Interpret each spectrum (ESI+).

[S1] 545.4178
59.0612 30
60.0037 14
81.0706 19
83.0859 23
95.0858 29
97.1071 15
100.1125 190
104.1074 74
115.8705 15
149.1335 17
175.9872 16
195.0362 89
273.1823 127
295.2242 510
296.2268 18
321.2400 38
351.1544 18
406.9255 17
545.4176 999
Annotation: Small ions: 104.1074 C5H14NO+, 100.1125 C6H14N+, 95.0858 C7H11+. Elutes at 529 s.

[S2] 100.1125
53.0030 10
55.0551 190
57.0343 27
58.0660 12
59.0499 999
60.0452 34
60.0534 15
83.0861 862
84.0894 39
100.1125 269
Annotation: Composition C6H14N+; not identified further. Estimated probability 0.97. Elutes at 530 s.
Assigned peaks: 55.0551: C4H7+ (loss of C2H7N); 83.0861: C6H11+ (loss of NH3); 100.1125: precursor

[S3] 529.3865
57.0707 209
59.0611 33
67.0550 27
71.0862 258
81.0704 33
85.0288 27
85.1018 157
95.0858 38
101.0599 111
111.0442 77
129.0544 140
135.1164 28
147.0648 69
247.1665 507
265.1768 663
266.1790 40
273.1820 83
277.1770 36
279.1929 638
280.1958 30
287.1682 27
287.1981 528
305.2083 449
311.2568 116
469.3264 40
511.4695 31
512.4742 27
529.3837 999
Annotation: Small ions: 111.0442 C6H7O2+, 101.0599 C5H9O2+, 95.0858 C7H11+, 85.1018 C6H13+, 81.0704 C6H9+, 71.0862 C5H11+, 59.0611 C2H7N2+. Elutes at 530 s.

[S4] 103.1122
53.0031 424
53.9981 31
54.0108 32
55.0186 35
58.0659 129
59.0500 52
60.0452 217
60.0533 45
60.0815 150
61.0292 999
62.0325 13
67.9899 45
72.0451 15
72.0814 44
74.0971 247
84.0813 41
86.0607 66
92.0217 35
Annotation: Small ions: 74.0971 C4H12N+, 60.0815 C3H10N+. Elutes at 530 s.

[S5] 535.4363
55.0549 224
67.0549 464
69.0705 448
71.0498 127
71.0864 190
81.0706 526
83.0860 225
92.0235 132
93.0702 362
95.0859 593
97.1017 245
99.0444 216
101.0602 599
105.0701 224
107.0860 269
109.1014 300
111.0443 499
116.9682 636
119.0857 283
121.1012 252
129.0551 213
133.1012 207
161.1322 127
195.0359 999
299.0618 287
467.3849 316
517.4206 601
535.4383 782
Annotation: Small ions: 133.1012 C10H13+, 129.0551 C6H9O3+, 121.1012 C9H13+, 119.0857 C9H11+, 111.0443 C6H7O2+, 109.1014 C8H13+, 107.0860 C8H11+, 105.0701 C8H9+, 101.0602 C5H9O2+, 99.0444 C5H7O2+, 97.1017 C7H13+, 95.0859 C7H11+, 93.0702 C7H9+, 83.0860 C6H11+, 81.0706 C6H9+, 71.0498 C4H7O+, 69.0705 C5H9+, 67.0549 C5H7+, 55.0549 C4H7+. Elutes at 531 s.

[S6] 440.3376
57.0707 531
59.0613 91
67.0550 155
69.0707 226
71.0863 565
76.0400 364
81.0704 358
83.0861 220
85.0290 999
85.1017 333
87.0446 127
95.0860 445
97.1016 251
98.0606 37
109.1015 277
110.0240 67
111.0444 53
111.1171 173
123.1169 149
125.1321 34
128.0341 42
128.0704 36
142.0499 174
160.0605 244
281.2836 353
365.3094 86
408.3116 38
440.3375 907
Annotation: Tentative composition C25H46NO5+. Estimated probability 0.59. Elutes at 531 s.
Assigned peaks: 57.0707: C4H9+; 67.0550: C5H7+; 69.0707: C5H9+; 71.0863: C5H11+; 76.0400: C2H6NO2+; 81.0704: C6H9+; 83.0861: C6H11+; 85.0290: C4H5O2+; 85.1017: C6H13+; 87.0446: C4H7O2+; 95.0860: C7H11+; 97.1016: C7H13+; 109.1015: C8H13+; 110.0240: C5H4NO2+; 111.0444: C6H7O2+; 111.1171: C8H15+; 123.1169: C9H15+; 128.0341: C5H6NO3+; 142.0499: C6H8NO3+; 160.0605: C6H10NO4+; 440.3375: precursor

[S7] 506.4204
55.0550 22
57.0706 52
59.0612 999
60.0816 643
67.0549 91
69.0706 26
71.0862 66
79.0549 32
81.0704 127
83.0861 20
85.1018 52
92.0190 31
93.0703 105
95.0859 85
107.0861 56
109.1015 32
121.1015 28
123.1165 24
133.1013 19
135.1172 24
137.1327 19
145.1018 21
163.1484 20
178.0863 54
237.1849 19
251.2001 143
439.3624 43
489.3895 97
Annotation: Small ions: 107.0861 C8H11+, 95.0859 C7H11+, 93.0703 C7H9+, 85.1018 C6H13+, 81.0704 C6H9+, 71.0862 C5H11+, 67.0549 C5H7+. Elutes at 532 s.

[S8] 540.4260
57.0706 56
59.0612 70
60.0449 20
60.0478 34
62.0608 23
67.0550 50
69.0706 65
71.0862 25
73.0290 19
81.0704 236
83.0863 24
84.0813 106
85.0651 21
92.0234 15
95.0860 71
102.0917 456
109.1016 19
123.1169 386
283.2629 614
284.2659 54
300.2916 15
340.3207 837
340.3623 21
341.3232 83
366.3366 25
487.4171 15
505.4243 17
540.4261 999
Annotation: C31H58NO6+; most likely C31H57NO6 as [M+H]+. No structure assigned. Elutes at 532 s.

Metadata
Species: Homo sapiens
Instrument: Q-Exactive MS
Study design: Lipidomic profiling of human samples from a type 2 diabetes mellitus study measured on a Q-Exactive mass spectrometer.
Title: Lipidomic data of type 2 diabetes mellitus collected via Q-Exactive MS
